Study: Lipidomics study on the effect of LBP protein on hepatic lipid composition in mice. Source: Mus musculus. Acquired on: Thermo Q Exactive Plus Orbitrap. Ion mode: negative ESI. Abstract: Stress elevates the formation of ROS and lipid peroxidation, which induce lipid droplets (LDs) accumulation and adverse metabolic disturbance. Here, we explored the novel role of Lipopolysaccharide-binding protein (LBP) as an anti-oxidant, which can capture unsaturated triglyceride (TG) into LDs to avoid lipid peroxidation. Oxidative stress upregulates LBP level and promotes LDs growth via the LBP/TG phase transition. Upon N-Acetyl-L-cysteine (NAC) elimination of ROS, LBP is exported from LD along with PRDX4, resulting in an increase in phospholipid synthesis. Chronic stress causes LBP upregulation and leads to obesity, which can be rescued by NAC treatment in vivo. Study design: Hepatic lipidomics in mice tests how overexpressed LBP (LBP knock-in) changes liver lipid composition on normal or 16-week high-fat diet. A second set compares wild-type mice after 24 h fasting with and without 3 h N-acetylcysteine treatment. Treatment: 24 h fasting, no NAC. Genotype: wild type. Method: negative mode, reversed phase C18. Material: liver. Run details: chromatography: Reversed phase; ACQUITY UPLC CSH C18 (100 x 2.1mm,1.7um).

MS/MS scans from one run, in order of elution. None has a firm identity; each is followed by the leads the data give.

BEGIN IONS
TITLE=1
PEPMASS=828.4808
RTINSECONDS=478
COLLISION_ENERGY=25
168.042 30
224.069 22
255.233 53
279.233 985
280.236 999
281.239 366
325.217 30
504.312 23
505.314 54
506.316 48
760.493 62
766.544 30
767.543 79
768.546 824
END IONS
Best ion formula, uncertain: C44H72NNaO10P-. Another ion of the same compound would help confirm this.

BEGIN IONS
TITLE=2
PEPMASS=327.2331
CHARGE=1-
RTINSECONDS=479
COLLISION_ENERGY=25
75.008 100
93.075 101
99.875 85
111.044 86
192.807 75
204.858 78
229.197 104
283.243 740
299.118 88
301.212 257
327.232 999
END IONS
The ion is C22H31O2-. Possibly formed in the source.

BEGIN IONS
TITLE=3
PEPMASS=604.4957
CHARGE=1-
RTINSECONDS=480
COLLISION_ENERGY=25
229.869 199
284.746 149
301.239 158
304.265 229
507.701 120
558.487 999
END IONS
Best ion formula, uncertain: C37H66NO5-.
Peak formulas, by exact mass: 301.239 C17H33O4-; 558.487 C36H64NO3- (CH2O2 lost)

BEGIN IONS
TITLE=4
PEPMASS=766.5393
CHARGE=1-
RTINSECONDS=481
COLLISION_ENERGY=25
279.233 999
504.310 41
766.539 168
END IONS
Likely formula C43H78NO8P ([M-H]-, ion C43H77NO8P-). Class: Glycerophospholipids.
Candidates, with the chance of each: CCCCCC=CCC=CCCCCCCCC(=O)OCC(COP(=O)(O)OCCN(C)C)OC(=O)CCCCCCCC=CCC=CCCCCC as [M-H]- (0.20); CCCCCC=CCC=CCCCCCCCC(=O)OCC(OC(=O)CCCCCCCC=CCC=CCCCCC)OP(=O)(O)OCC[N+](C)(C)C as [M-H]- (0.04); something else (0.76)
Peak formulas, by exact mass: 279.233 C18H31O2-; 504.310 C25H47NO7P-; 766.539 C43H77NO8P- precursor

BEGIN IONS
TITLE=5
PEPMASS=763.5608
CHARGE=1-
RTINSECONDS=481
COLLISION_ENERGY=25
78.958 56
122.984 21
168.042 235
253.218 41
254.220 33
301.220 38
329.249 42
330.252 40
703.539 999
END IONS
Likely formula C39H79N2O7P ([M+HCOO]-, ion C40H80N2O9P-).
Peak formulas, by exact mass: 168.042 C4H11NO4P-; 253.218 C16H29O2-; 329.249 C22H33O2-; 703.539 C38H76N2O7P- (C2H4O2 lost)

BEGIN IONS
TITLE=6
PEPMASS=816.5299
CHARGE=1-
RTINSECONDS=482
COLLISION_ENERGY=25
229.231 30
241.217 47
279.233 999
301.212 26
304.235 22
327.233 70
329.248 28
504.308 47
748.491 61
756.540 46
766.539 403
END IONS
Tentatively the lipid PC 36:4 (C44H80NO8P, [M+Cl]-).
Peak formulas, by exact mass: 241.217 C15H29O2-; 279.233 C18H31O2-; 327.233 C22H31O2-; 504.308 C25H47NO7P-

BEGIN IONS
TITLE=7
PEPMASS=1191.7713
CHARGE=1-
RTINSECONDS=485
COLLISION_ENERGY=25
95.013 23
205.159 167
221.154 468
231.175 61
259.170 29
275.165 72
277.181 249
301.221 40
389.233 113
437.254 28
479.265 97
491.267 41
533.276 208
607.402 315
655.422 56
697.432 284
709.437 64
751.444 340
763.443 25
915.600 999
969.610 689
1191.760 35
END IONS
Best ion formula, uncertain: C73H107O13-.
Peak formulas, by exact mass: 205.159 C14H21O-; 221.154 C14H21O2-; 231.175 C16H23O-; 275.165 C17H23O3-; 277.181 C17H25O3-; 389.233 C23H33O5-; 479.265 C26H39O8-; 697.432 C41H61O9-; 751.444 C44H63O10-; 915.600 C56H83O10-; 969.610 C59H85O11-; 1191.760 C73H107O13- precursor

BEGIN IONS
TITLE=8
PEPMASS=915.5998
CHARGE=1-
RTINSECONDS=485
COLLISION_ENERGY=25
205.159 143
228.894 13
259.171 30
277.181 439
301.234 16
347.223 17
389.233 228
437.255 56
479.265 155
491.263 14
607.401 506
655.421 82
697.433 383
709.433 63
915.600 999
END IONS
[M-H]- of C56H84O10; a weak lead is CC(C)(C)c1cc(CCC(=O)OCC(CO)(COC(=O)CCc2cc(C(C)(C)C)c(O)c(C(C)(C)C)c2)COC(=O)CCc2cc(C(C)(C)C)c(O)c(C(C)(C)C)c2)cc(C(C)(C)C)c1O or something close to it. Class: Benzene and substituted derivatives.
Candidates for C56H84O10 [M-H]-, with the chance of each: CC(C)(C)c1cc(CCC(=O)OCC(CO)(COC(=O)CCc2cc(C(C)(C)C)c(O)c(C(C)(C)C)c2)COC(=O)CCc2cc(C(C)(C)C)c(O)c(C(C)(C)C)c2)cc(C(C)(C)C)c1O (0.37); something else (0.63)
Peak formulas, by exact mass: 205.159 C14H21O-; 259.171 C17H23O2-; 277.181 C17H25O3-; 389.233 C23H33O5-; 437.255 C24H37O7-; 479.265 C26H39O8-; 607.401 C38H55O6-; 655.421 C39H59O8-; 697.433 C41H61O9-; 709.433 C42H61O9-; 915.600 C56H83O10- precursor

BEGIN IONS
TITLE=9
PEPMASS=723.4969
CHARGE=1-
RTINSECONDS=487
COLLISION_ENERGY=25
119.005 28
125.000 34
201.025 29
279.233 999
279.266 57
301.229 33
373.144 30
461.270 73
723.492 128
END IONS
[M-H]- of C41H73O8P; probably CCCCCC=CCC=CCCCCCCCC(=O)OCC(COP(=O)(O)OCC)OC(=O)CCCCCCCC=CCC=CCCCCC or a near isomer. Class: Glycerophospholipids.
Peak formulas, by exact mass: 279.233 C18H31O2-; 723.492 C41H72O8P- precursor

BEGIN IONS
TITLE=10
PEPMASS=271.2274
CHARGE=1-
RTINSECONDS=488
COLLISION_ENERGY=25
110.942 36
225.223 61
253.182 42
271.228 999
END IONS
Best ion formula, uncertain: C16H31O3-.

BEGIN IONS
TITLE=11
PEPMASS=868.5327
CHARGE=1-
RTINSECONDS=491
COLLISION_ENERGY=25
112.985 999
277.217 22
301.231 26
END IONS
Best ion formula, uncertain: C44H80NNaO12P-. Another ion of the same compound would help confirm this.
Peak formulas, by exact mass: 112.985 C2H2NaO4-

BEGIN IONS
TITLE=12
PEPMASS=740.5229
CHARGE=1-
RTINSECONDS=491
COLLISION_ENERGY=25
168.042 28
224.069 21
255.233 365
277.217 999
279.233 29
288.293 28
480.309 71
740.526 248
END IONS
Likely formula C41H76NO8P ([M-H]-, ion C41H75NO8P-). Class: Glycerophospholipids.
Candidates for C41H76NO8P [M-H]-, with the chance of each: CCC=CCC=CCC=CCCCCCCCC(=O)OCC(COP(=O)(O)OCCN(C)C)OC(=O)CCCCCCCCCCCCCCC (0.19); CCC=CCC=CCC=CCCCCCCCC(=O)OC(COC(=O)CCCCCCCCCCCCCCC)COP(=O)(O)OCCN(C)C (0.18); something else (0.63)
Peak formulas, by exact mass: 255.233 C16H31O2-; 277.217 C18H29O2-; 480.309 C23H47NO7P-; 740.526 C41H75NO8P- precursor

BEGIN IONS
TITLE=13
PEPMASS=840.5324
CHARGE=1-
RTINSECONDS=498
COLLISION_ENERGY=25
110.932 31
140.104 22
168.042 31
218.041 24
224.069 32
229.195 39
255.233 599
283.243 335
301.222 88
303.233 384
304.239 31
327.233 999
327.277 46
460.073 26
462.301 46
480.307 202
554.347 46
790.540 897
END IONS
Best ion formula, uncertain: C46H80ClNO8P-.
Peak formulas, by exact mass: 255.233 C16H31O2-; 283.243 C21H31-; 303.233 C20H31O2-; 327.233 C22H31O2-

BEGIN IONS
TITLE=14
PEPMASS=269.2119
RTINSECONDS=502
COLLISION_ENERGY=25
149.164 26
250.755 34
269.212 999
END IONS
The ion is C16H29O3-. A better scan would help confirm this.

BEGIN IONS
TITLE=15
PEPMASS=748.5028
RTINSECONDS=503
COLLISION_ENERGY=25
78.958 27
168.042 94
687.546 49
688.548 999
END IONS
Best ion formula, uncertain: C43H72O8P-. What was isolated is the M+1 isotope of that ion. The spectrum may be mixed.

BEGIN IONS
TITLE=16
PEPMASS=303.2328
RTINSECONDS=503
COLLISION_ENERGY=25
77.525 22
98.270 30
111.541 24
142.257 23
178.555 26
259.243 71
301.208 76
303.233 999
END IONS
Best ion formula, uncertain: C20H31O2-. A better scan would help confirm this.

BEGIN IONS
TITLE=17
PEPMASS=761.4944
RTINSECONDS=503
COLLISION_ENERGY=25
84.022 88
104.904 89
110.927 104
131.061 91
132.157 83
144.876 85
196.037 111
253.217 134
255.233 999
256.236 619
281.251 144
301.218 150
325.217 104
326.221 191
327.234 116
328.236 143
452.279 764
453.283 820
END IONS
Probably PE 38:7, C43H72NO8P, as [M-H]-. What was isolated is the M+1 isotope of that ion.

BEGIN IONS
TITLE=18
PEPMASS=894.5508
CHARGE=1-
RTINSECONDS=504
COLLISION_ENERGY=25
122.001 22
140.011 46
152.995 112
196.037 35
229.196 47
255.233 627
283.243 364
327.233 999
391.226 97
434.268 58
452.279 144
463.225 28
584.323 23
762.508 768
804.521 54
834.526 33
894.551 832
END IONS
Likely formula C48H82NO12P ([M-H]-, ion C48H81NO12P-). Class: Glycerophospholipids.
Peak formulas, by exact mass: 140.011 C2H7NO4P-; 152.995 C3H6O5P-; 229.196 C17H25-; 255.233 C16H31O2-; 283.243 C21H31-; 327.233 C22H31O2-; 391.226 C19H36O6P-; 434.268 C21H41NO6P-; 452.279 C21H43NO7P-; 762.508 C43H73NO8P-; 894.551 C48H81NO12P- precursor

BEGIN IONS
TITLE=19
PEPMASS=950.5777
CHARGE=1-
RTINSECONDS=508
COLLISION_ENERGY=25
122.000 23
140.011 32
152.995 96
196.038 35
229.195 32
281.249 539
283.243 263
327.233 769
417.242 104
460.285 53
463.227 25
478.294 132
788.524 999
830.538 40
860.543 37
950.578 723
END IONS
[M-H]- of C51H86NO13P; a weak lead is CCC=CCC=CCC=CCC=CCC=CCC=CCCC(=O)OC(COC(=O)CCCCCCCC=CCCCCCCCC)COP(=O)(O)OCCNCC1(O)OCC(O)C(O)C1O or something close to it. Class: Glycerophospholipids.
Candidates for C51H86NO13P [M-H]-, with the chance of each: CCC=CCC=CCC=CCC=CCC=CCC=CCCC(=O)OC(COC(=O)CCCCCCCC=CCCCCCCCC)COP(=O)(O)OCCNCC1(O)OCC(O)C(O)C1O (0.24); CCC=CCC=CCC=CCC=CCC=CCC=CCCC(=O)OCC(COP(=O)(O)OCCNCC1(O)OCC(O)C(O)C1O)OC(=O)CCCCCCCC=CCCCCCCCC (0.18); something else (0.58)
Peak formulas, by exact mass: 152.995 C3H6O5P-; 281.249 C18H33O2-; 283.243 C21H31-; 327.233 C22H31O2-; 417.242 C21H38O6P-; 460.285 C30H38NO3-; 478.294 C23H45NO7P-; 788.524 C45H75NO8P-; 950.578 C51H85NO13P- precursor

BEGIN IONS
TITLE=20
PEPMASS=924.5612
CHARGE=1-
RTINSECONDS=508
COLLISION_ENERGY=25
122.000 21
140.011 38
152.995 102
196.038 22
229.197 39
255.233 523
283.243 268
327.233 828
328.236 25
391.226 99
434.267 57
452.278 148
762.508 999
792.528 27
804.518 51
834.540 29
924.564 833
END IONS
[M-H]- of C49H84NO13P; a weak lead is CCC=CCC=CCC=CCC=CCC=CCC=CCCC(=O)OC(COC(=O)CCCCCCCCCCCCCCC)COP(=O)(O)OCCNCC1(O)OCC(O)C(O)C1O or something close to it.
Candidates for C49H84NO13P [M-H]-, with the chance of each: CCC=CCC=CCC=CCC=CCC=CCC=CCCC(=O)OC(COC(=O)CCCCCCCCCCCCCCC)COP(=O)(O)OCCNCC1(O)OCC(O)C(O)C1O (0.64); CCC=CCC=CCC=CCC=CCC=CCC=CCCC(=O)OC(COC1OC(COC(=O)CCCCCCCCCCCCCCC)C(O)C(O)C1O)COP(=O)(O)OCCN (in silico) (0.03); something else (0.33)
Peak formulas, by exact mass: 152.995 C3H6O5P-; 255.233 C16H31O2-; 283.243 C21H31-; 327.233 C22H31O2-; 391.226 C19H36O6P-; 434.267 C21H41NO6P-; 452.278 C21H43NO7P-; 762.508 C43H73NO8P-; 804.518 C45H75NO9P-; 924.564 C49H83NO13P- precursor

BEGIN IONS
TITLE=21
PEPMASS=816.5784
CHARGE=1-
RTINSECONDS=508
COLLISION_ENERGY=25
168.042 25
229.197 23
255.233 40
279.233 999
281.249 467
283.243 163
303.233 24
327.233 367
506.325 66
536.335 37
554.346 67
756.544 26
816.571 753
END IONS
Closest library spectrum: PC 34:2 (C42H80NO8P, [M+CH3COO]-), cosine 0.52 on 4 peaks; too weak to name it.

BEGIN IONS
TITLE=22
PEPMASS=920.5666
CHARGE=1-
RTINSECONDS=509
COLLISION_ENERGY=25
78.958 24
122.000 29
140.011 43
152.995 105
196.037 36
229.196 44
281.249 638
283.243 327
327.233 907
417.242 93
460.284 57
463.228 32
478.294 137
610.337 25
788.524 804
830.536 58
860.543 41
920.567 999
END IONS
Best ion formula, uncertain: C50H83NO12P-.
Peak formulas, by exact mass: 140.011 C2H7NO4P-; 152.995 C3H6O5P-; 229.196 C17H25-; 281.249 C18H33O2-; 283.243 C21H31-; 327.233 C22H31O2-; 417.242 C28H33O3-; 478.294 C23H45NO7P-; 788.524 C45H75NO8P-; 830.536 C47H77NO9P- (C3H6O3 lost); 860.543 C48H79NO10P- (C2H4O2 lost); 920.567 C50H83NO12P- precursor
